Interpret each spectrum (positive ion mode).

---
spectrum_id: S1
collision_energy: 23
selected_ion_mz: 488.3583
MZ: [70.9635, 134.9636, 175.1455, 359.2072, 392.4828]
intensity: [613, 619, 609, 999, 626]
Ion formula probably C26H50NO7+. A better scan would help confirm this. Some main peaks are unassigned, so the spectrum may be mixed. Observed at 3.5 min.

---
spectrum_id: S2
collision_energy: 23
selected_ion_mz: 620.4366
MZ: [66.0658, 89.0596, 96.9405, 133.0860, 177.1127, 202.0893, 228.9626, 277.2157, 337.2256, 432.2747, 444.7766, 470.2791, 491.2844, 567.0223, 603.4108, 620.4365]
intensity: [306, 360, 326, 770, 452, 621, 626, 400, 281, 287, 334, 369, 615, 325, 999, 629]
Ion formula probably C32H62NO10+. Observed at 3.5 min.
Structure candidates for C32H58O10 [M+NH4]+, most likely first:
- CCCCCCCCc1ccc(OCCOCCOCCOCCOCCOCCOCCOCCOCCO)cc1 (0.34)
- other (0.66)
Assigned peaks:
- 620.4365 C32H62NO10+ precursor
- 603.4108 C32H59O10+ (loss of NH3)
- 491.2844 C24H43O10+
- 277.2157 C18H29O2+
- 177.1127 C8H17O4+
- 133.0860 C6H13O3+
- 89.0596 C4H9O2+

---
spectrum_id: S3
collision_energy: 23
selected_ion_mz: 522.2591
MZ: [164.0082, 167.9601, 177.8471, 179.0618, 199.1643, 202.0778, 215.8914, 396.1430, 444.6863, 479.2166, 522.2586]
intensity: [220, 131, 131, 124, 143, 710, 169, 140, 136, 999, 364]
C25H42NNaO7P+; most likely C25H42NO7P as [M+Na]+. No structure assigned. A better scan would help confirm this. Observed at 3.7 min.
Assigned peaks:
- 522.2586 C25H42NNaO7P+ precursor
- 479.2166 C23H37NaO7P+ (loss of C2H5N)
- 164.0082 C2H8NNaO4P+

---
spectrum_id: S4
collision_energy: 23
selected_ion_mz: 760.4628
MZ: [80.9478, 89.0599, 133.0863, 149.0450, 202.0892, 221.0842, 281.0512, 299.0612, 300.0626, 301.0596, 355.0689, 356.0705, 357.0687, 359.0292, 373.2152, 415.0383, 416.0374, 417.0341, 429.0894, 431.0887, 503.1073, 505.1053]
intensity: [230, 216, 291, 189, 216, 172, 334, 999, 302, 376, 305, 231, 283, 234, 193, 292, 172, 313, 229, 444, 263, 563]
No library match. No formula scored well. The spectrum may be mixed. Observed at 3.6 min.

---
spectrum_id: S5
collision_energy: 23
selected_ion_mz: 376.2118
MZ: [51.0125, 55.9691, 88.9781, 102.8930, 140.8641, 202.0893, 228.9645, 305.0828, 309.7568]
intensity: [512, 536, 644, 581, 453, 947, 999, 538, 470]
Ion formula probably C21H30NO5+. A better scan would help confirm this. Some main peaks are unassigned, so the spectrum may be mixed. Observed at 3.7 min.

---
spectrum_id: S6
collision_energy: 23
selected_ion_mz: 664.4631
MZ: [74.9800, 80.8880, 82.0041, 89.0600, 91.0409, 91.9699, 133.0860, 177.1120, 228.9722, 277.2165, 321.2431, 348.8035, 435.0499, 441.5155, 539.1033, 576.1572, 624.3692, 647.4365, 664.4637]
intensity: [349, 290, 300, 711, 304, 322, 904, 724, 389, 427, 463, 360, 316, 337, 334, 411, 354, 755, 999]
Composition C34H66NO11+; not identified further. A better scan would help confirm this. Observed at 3.5 min.
Assigned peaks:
- 664.4637 C34H66NO11+ precursor
- 647.4365 C34H63O11+ (loss of NH3)
- 321.2431 C20H33O3+
- 277.2165 C18H29O2+
- 177.1120 C8H17O4+
- 133.0860 C6H13O3+
- 89.0600 C4H9O2+
- 82.0041 C4H2O2+•

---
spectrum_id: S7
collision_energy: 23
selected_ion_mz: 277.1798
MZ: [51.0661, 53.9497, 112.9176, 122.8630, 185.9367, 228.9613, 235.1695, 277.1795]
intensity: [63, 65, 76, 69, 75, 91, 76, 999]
Ion formula probably C17H25O3+. A better scan would help confirm this. Observed at 3.5 min.

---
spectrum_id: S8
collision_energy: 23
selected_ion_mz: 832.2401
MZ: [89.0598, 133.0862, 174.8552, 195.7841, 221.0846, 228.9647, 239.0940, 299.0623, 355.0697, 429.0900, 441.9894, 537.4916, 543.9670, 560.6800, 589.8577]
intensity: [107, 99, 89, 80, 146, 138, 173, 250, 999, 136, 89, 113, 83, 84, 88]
Likely siloxane background ion. Observed at 3.5 min.

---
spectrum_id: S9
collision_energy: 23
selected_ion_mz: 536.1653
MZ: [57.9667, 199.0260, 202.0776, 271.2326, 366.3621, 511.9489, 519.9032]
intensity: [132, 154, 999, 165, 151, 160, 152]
Likely siloxane background ion. A better scan would help confirm this. Observed at 3.7 min.

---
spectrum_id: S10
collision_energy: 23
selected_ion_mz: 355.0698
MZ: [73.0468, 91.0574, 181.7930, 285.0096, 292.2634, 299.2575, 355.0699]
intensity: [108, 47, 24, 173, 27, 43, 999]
Likely siloxane background ion. Observed at 3.5 min.

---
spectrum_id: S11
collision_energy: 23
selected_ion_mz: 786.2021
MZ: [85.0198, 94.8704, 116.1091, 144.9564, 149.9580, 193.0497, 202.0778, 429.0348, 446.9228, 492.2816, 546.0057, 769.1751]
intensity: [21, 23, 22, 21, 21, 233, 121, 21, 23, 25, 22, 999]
[M+NH4]+ of C40H32O16; best candidate, uncertain: O=C1OCCOC(=O)c2ccc(cc2)C(=O)OCCOC(=O)c2ccc(cc2)C(=O)OCCOC(=O)c2ccc(cc2)C(=O)OCCOC(=O)c2ccc1cc2. A better scan would help confirm this. Observed at 3.6 min.
Structure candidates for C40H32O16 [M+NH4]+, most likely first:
- O=C1OCCOC(=O)c2ccc(cc2)C(=O)OCCOC(=O)c2ccc(cc2)C(=O)OCCOC(=O)c2ccc(cc2)C(=O)OCCOC(=O)c2ccc1cc2 (0.67)
- other (0.33)
Assigned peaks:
- 769.1751 C40H33O16+ (loss of NH3)
- 202.0778 C16H10+•
- 193.0497 C10H9O4+

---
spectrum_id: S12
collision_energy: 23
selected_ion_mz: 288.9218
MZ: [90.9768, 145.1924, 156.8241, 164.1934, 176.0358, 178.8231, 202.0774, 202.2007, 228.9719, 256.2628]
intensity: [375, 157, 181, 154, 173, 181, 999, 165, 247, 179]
Likely inorganic or metal-containing ion. A better scan would help confirm this. Observed at 3.6 min.

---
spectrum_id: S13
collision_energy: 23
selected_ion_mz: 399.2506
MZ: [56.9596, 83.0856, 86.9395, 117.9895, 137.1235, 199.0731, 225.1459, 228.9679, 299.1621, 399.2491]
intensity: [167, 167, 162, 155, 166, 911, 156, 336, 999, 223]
[M+H]+ of C18H39O7P; best candidate, uncertain: Tri(butoxyethyl)phosphate, CCCCOCCOP(=O)(OCCOCCCC)OCCOCCCC. Observed at 3.5 min.
Structure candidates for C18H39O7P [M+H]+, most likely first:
- Tri(butoxyethyl)phosphate, CCCCOCCOP(=O)(OCCOCCCC)OCCOCCCC (0.81)
- tris[1-(2-methylpropoxy)ethyl] phosphate, CC(C)COC(C)OP(=O)(OC(C)OCC(C)C)OC(C)OCC(C)C (0.06)
- other (0.13)
Assigned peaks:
- 399.2491 C18H40O7P+ precursor
- 299.1621 C12H28O6P+
- 199.0731 C6H16O5P+
- 83.0856 C6H11+

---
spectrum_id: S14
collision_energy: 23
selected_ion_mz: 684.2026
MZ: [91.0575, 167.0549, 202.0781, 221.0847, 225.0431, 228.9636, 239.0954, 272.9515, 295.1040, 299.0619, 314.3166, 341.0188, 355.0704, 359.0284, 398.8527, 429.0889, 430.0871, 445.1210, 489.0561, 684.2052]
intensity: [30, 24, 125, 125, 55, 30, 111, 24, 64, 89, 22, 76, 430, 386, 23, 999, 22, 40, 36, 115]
Likely siloxane background ion. Observed at 3.7 min.

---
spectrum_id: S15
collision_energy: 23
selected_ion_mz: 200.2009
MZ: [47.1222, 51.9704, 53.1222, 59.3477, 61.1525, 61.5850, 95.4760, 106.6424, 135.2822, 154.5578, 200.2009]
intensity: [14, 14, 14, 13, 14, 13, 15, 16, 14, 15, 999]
Ion formula probably C12H26NO+. A better scan would help confirm this. Observed at 3.7 min.

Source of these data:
Species: Homo sapiens
Acquired on: Thermo Orbitrap Exploris 240
Sample metadata: material: cultured fibroblast cells; treatment: HCMV infection (TB40/E-GFP); strain: HFF-hTERT fibroblasts; time: 24 hours post infection
Data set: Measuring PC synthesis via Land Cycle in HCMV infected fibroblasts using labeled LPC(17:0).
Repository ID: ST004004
